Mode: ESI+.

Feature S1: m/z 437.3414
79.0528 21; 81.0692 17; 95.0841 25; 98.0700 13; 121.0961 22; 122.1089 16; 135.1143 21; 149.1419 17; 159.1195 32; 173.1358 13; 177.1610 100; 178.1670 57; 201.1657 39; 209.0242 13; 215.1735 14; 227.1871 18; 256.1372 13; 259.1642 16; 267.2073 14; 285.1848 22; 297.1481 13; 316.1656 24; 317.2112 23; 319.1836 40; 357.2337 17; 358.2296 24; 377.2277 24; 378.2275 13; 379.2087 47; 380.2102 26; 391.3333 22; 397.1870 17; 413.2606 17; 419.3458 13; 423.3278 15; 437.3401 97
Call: Best ion formula, uncertain: C30H45O2+. Some main peaks are unassigned, so the spectrum may be mixed. It comes off at 5.9 min.

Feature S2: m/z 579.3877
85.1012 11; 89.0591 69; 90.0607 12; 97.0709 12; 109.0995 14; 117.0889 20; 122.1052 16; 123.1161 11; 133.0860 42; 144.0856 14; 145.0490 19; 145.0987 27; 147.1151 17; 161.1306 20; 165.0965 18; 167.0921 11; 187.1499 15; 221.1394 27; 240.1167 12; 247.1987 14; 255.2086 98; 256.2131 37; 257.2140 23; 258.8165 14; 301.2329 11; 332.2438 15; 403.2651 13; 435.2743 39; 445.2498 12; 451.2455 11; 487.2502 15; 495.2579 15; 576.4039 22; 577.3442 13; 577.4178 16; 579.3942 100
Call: Fragments with one fitting formula: 133.0860 C6H13O3+, 123.1161 C9H15+, 89.0591 C4H9O2+, 85.1012 C6H13+. Often a marker: 133.0860 (polyethylene glycol unit), 89.0591 (polyethylene glycol unit); isomers are possible. No confident formula. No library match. It comes off at 6.1 min.

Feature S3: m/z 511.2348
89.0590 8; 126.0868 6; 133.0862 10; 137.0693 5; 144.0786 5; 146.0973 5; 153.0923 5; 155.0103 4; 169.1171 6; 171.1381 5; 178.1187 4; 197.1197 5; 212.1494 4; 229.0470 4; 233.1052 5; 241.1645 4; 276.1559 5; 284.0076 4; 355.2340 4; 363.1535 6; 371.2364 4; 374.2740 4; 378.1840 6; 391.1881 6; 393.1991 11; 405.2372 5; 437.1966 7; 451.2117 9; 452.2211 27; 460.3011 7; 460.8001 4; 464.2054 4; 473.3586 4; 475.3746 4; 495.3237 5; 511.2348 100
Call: Neutral losses: C2H4O2 to 451.2117. Fragments with one fitting formula: 89.0590 C4H9O2+. Often a marker: 89.0590 (polyethylene glycol unit); isomers are possible. No confident formula. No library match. It comes off at 6.1 min.

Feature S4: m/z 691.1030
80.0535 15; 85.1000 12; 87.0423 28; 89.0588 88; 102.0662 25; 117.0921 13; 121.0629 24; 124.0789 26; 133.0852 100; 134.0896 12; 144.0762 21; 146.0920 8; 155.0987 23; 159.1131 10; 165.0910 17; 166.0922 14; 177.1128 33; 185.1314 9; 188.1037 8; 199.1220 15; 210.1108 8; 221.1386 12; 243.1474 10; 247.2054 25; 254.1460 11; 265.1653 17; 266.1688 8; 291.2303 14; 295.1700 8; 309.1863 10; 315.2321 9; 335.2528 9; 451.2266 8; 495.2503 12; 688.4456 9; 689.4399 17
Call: Fragments with one fitting formula: 165.0910 C10H13O2+, 89.0588 C4H9O2+, 85.1000 C6H13+. Often a marker: 89.0588 (polyethylene glycol unit); isomers are possible. No confident formula. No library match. It comes off at 6.1 min.

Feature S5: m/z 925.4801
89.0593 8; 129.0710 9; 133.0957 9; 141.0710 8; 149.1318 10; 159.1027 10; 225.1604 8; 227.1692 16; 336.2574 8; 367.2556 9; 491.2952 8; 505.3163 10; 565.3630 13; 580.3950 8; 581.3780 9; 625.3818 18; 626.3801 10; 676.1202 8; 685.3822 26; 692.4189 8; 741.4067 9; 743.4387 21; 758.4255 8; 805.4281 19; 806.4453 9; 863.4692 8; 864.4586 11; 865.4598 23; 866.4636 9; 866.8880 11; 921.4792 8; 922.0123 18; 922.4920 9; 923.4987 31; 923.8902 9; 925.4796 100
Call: Neutral losses: C2H4O2 to 865.4598. Fragments with one fitting formula: 149.1318 C11H17+, 133.0957 C5H13N2O2+, 89.0593 C4H9O2+. Often a marker: 89.0593 (polyethylene glycol unit); isomers are possible. No confident formula. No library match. It comes off at 6.7 min.

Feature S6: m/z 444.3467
81.0666 4; 89.0553 2; 97.0636 1; 97.1018 1; 103.0526 1; 117.0686 6 = C9H9+; 118.0948 2; 139.1518 1; 145.0642 6 = C10H9O+; 146.0649 3; 149.1298 2; 156.1467 2; 162.0902 100 = C10H12NO+; 162.1381 2; 163.0777 6; 163.0938 18; 164.0913 3; 177.0925 2; 178.1681 1; 180.0996 19; 181.1121 2; 205.1107 2; 270.1093 2; 283.1395 2; 294.2712 2; 307.2575 1; 338.3368 2; 407.2318 2; 409.1827 1; 426.3441 1; 426.3824 2; 427.3799 2; 428.3584 1; 442.1800 1; 442.3122 2; 444.3487 37 = C28H46NO3+ (precursor)
Call: Likely formula C28H45NO3 ([M+H]+, ion C28H46NO3+). A better scan would help confirm this. It comes off at 7.4 min.
Structure candidates for C28H45NO3 [M+H]+, most likely first: 2-[[(Z)-octadec-9-enoyl]amino]-4-phenylbutanoic acid, CCCCCCCCC=CCCCCCCCC(=O)NC(CCc1ccccc1)C(=O)O, p=0.15 | something else, p=0.85

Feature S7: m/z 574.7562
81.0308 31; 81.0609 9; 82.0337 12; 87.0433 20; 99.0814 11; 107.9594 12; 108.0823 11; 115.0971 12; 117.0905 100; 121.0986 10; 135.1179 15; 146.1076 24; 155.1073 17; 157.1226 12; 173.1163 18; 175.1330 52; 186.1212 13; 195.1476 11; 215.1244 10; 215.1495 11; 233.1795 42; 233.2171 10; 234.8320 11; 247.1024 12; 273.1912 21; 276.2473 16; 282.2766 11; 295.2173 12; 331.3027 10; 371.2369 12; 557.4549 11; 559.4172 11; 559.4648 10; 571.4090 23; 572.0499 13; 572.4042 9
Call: Fragments with one fitting formula: 87.0433 C4H7O2+. No confident formula. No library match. It comes off at 9.0 min.

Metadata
Organism: Homo sapiens
Acquired on: maXis
Study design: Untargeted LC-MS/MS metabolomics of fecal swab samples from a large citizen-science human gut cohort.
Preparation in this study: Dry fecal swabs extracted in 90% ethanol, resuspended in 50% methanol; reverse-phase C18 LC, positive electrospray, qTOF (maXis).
Clinical group: unhealthy (not otherwise specified)
Material: feces
Extract: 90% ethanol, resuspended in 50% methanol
Study: AmericanGut3K dataset
Keywords: Fecal
